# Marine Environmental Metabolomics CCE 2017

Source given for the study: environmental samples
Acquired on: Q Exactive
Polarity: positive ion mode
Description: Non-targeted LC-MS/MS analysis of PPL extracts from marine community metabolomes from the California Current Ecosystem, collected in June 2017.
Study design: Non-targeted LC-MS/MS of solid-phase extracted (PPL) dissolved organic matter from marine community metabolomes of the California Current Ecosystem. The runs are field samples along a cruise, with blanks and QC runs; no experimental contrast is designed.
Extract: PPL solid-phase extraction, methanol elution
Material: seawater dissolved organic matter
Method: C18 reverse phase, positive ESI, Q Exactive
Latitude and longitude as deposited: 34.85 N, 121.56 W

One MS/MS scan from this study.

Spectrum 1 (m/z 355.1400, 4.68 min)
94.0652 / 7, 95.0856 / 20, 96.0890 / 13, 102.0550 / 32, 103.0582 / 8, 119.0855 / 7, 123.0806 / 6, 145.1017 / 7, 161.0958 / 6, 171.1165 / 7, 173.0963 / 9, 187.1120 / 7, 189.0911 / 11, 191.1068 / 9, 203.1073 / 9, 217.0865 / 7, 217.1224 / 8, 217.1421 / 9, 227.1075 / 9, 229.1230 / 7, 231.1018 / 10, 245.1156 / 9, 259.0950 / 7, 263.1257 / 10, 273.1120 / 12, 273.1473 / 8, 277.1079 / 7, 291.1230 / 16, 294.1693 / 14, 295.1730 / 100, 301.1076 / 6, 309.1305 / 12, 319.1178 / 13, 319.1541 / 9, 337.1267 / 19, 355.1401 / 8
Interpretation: Best ion formula, uncertain: C17H23O8+. A better scan would help confirm this.
